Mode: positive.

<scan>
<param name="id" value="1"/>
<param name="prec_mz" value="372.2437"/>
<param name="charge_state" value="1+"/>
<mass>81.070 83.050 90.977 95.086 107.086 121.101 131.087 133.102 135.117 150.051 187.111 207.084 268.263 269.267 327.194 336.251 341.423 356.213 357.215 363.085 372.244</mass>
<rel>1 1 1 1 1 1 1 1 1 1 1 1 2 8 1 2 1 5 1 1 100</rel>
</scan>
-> Tentative composition C25H30N3+. RT 9.7 min.

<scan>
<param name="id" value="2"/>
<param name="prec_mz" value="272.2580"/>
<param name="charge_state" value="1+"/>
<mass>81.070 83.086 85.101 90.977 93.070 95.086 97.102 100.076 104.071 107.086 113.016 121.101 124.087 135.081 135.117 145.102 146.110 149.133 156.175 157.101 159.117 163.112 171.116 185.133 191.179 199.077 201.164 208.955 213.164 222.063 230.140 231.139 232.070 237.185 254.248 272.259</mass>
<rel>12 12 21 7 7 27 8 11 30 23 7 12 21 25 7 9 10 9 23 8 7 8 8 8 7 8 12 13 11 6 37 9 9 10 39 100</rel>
<annotation>"C6H9+" "C6H11+" "C6H13+" "" "C7H9+" "C7H11+" "C7H13+" "C5H10NO+" "C4H10NO2+" "C8H11+" "" "C9H13+" "" "" "C10H15+" "" "" "C11H17+" "C10H22N+" "" "" "" "" "" "C14H23+ (loss of C2H11NO2)" "" "" "" "" "" "" "" "" "" "C16H32NO+ (loss of H2O)" "precursor"</annotation>
</scan>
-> Ion C16H34NO2+, likely [M+H]+ of C16H33NO2; structure open. RT 9.7 min.

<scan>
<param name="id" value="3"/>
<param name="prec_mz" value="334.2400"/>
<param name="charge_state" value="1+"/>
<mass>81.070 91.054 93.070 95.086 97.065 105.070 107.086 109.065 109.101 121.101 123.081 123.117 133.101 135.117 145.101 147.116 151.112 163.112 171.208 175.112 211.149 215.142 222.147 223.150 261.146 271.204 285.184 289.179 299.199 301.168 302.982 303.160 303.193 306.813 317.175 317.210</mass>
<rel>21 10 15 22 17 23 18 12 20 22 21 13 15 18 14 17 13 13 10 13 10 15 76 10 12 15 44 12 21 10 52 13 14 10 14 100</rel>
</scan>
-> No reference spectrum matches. Formula: undetermined. Fragments with one fitting formula: 145.101 C11H13+, 133.101 C10H13+, 123.117 C9H15+, 121.101 C9H13+, 109.101 C8H13+, 107.086 C8H11+, 105.070 C8H9+, 95.086 C7H11+, 93.070 C7H9+, 91.054 C7H7+, 81.070 C6H9+. RT 9.8 min.

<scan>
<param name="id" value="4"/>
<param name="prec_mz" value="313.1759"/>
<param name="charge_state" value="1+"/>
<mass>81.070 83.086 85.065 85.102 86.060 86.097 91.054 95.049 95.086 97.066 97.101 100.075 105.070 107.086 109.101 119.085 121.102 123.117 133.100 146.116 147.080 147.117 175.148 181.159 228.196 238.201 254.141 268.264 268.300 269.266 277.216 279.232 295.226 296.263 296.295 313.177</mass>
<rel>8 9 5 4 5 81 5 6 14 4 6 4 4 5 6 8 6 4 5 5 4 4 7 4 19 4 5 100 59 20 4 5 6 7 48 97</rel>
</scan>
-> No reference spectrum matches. Formula: undetermined. Fragments with one fitting formula: 121.102 C9H13+, 119.085 C9H11+, 109.101 C8H13+, 107.086 C8H11+, 97.101 C7H13+, 95.086 C7H11+, 91.054 C7H7+, 86.097 C5H12N+, 86.060 C4H8NO+, 83.086 C6H11+, 81.070 C6H9+. Commonly read as 86.097 (leucine or isoleucine immonium), though other structures fit. RT 9.9 min.

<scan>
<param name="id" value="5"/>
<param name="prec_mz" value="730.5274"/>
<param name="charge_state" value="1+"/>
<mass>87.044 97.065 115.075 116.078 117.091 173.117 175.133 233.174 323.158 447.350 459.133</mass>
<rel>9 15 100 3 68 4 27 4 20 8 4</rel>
<annotation>"C4H7O2+" "C6H9O+" "C6H11O2+" "" "C6H13O2+" "" "C9H19O3+" "" "" "" ""</annotation>
</scan>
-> Tentative composition C36H76NO13+. RT 9.9 min.

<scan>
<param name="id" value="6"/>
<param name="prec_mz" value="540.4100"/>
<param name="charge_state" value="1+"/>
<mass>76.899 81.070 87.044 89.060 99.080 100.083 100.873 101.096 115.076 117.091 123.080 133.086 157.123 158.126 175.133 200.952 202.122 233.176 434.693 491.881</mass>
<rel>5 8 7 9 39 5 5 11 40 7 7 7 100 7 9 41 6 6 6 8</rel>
<annotation>"" "C6H9+" "C4H7O2+" "C4H9O2+" "C6H11O+" "" "" "C6H13O+" "C6H11O2+" "C6H13O2+" "C8H11O+" "C6H13O3+" "C9H17O2+" "" "C9H19O3+" "" "C13H16NO+" "C12H25O4+" "" ""</annotation>
</scan>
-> Tentative composition C27H58NO9+. RT 10.0 min.

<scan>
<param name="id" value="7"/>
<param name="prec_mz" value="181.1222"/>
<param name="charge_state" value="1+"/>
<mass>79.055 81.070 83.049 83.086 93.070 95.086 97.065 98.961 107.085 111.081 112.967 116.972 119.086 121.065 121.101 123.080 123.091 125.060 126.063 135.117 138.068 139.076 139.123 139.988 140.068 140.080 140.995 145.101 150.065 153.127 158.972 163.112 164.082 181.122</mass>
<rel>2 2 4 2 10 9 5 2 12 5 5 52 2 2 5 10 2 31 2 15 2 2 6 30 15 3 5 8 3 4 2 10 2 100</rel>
<annotation>"" "C6H9+" "C5H7O+ (loss of C6H10O)" "" "C7H9+ (loss of C4H8O2)" "C7H11+ (loss of C4H6O2)" "C6H9O+ (loss of C5H8O)" "" "C8H11+ (loss of C3H6O2)" "C7H11O+ (loss of C4H6O)" "" "" "C9H11+ (loss of C2H6O2)" "" "C9H13+ (loss of C2H4O2)" "C8H11O+ (loss of C3H6O)" "" "C7H9O2+ (loss of C4H8)" "" "C10H15+ (loss of CH2O2)" "" "" "" "" "" "" "" "C11H13+ (loss of 2 H2O)" "" "C10H17O+ (loss of CO)" "" "C11H15O+ (loss of H2O)" "" "precursor"</annotation>
</scan>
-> Ion C11H17O2+, likely [M+H]+ of C11H16O2; structure open. RT 10.0 min.

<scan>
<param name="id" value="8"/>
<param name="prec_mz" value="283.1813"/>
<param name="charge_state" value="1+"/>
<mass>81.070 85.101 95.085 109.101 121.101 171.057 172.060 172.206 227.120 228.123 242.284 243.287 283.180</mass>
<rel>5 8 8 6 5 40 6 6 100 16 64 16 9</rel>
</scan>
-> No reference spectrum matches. Formula: undetermined. Neutral losses: C4H8 to 227.120. Fragments with one fitting formula: 121.101 C9H13+, 109.101 C8H13+, 95.085 C7H11+, 85.101 C6H13+, 81.070 C6H9+. RT 10.0 min.

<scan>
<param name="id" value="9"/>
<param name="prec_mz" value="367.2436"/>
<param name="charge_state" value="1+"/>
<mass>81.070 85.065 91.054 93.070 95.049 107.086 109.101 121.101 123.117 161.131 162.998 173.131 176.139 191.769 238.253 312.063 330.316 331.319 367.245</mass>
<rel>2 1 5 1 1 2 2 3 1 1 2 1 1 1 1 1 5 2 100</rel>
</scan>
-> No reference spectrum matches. Formula: undetermined. Fragments with one fitting formula: 123.117 C9H15+, 121.101 C9H13+, 109.101 C8H13+, 107.086 C8H11+, 93.070 C7H9+, 91.054 C7H7+, 81.070 C6H9+. Commonly read as 91.054 (benzyl or tropylium), though other structures fit. RT 10.1 min.

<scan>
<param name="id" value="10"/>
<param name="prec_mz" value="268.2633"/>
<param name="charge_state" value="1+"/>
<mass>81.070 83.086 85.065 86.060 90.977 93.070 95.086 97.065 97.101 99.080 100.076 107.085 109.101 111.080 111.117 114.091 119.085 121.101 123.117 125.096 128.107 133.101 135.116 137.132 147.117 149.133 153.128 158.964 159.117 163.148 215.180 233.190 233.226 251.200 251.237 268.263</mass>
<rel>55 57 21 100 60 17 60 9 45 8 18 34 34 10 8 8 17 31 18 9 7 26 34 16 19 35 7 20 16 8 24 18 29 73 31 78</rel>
<annotation>"C6H9+" "C6H11+" "C5H9O+" "C4H8NO+" "" "C7H9+" "C7H11+" "C6H9O+" "C7H13+" "C6H11O+" "C5H10NO+" "C8H11+" "C8H13+" "C7H11O+" "C8H15+" "C6H12NO+" "C9H11+" "C9H13+" "C9H15+" "C8H13O+" "C7H14NO+" "C10H13+" "C10H15+" "C10H17+" "C11H15+" "" "C10H17O+" "" "" "" "" "" "C17H29+ (loss of H2O + NH3)" "" "C17H31O+ (loss of NH3)" "precursor"</annotation>
</scan>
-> Ion C17H34NO+, likely [M+H]+ of C17H33NO; structure open. RT 10.1 min.

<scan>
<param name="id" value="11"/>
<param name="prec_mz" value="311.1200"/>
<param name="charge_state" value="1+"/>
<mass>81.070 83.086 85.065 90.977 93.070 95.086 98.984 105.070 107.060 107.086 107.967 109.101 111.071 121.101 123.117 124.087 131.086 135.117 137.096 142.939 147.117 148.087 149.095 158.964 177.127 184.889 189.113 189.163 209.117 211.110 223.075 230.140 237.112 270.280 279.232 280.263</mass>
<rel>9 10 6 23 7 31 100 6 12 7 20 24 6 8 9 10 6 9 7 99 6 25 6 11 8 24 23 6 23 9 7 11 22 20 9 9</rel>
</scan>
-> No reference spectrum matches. Formula: undetermined. Fragments with one fitting formula: 147.117 C11H15+, 131.086 C10H11+, 121.101 C9H13+, 109.101 C8H13+, 107.086 C8H11+, 107.060 C6H7N2+, 105.070 C8H9+, 95.086 C7H11+, 93.070 C7H9+, 83.086 C6H11+, 81.070 C6H9+. RT 10.2 min.

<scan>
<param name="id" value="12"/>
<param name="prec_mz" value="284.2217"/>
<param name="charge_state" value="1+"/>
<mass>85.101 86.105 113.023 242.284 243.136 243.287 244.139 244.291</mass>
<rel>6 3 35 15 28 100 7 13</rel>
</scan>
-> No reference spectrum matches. Formula: undetermined. Fragments with one fitting formula: 113.023 C5H5O3+, 85.101 C6H13+. RT 10.2 min.

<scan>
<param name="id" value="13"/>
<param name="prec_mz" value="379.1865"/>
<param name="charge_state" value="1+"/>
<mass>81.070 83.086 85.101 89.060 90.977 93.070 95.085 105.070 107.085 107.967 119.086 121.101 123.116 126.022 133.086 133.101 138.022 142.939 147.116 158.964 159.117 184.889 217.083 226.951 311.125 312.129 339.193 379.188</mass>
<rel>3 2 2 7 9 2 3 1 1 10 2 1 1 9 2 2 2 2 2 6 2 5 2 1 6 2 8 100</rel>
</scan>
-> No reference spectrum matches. Formula: undetermined. Neutral losses: C5H8 to 311.125. Fragments with one fitting formula: 159.117 C12H15+, 147.116 C11H15+, 133.101 C10H13+, 123.116 C9H15+, 121.101 C9H13+, 119.086 C9H11+, 107.085 C8H11+, 105.070 C8H9+, 95.085 C7H11+, 93.070 C7H9+, 89.060 C4H9O2+, 85.101 C6H13+, 83.086 C6H11+, 81.070 C6H9+. Commonly read as 89.060 (polyethylene glycol unit), though other structures fit. RT 10.2 min.

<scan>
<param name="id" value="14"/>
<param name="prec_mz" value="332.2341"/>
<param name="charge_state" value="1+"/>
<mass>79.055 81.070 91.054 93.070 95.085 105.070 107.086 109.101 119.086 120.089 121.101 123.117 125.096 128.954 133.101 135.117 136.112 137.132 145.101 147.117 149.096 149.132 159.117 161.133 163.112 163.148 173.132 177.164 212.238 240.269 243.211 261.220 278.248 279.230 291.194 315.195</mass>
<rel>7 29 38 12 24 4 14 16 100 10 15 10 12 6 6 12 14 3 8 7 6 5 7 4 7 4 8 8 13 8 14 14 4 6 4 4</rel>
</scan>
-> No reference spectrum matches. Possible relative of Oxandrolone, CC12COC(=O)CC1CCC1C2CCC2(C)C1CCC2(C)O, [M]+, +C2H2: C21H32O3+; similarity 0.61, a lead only. Formula: undetermined. Fragments with one fitting formula: 173.132 C13H17+, 159.117 C12H15+, 147.117 C11H15+, 145.101 C11H13+, 136.112 C9H14N+, 135.117 C10H15+, 133.101 C10H13+, 123.117 C9H15+, 121.101 C9H13+, 119.086 C9H11+, 109.101 C8H13+, 107.086 C8H11+, 95.085 C7H11+, 93.070 C7H9+, 91.054 C7H7+, 81.070 C6H9+, 79.055 C6H7+. Commonly read as 91.054 (benzyl or tropylium), though other structures fit. RT 10.2 min.

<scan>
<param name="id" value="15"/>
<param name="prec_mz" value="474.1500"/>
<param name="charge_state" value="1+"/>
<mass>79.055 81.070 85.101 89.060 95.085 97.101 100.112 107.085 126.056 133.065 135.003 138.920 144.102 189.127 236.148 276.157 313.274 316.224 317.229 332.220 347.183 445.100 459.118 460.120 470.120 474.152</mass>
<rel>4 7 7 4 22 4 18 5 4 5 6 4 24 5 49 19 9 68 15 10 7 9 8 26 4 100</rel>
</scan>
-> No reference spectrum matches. Formula: undetermined. Fragments with one fitting formula: 107.085 C8H11+, 100.112 C6H14N+, 97.101 C7H13+, 95.085 C7H11+, 89.060 C4H9O2+, 85.101 C6H13+, 81.070 C6H9+, 79.055 C6H7+. RT 10.2 min.

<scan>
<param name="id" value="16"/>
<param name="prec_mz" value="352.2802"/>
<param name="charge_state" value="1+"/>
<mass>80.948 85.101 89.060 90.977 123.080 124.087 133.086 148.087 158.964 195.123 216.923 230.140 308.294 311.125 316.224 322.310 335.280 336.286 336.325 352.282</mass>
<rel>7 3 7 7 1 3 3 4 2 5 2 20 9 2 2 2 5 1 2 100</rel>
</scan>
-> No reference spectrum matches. Formula: undetermined. Fragments with one fitting formula: 89.060 C4H9O2+, 85.101 C6H13+. Commonly read as 89.060 (polyethylene glycol unit), though other structures fit. RT 10.2 min.

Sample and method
Source given for the study: environmental samples
Mass spectrometer: Q Exactive
Preparation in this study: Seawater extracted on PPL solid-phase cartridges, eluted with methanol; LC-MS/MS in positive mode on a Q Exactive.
Extract: PPL solid-phase extraction
Method: positive mode
Material: seawater dissolved organic matter
Dataset: Marine DOM Hawaii K-Bay Survey
Tags: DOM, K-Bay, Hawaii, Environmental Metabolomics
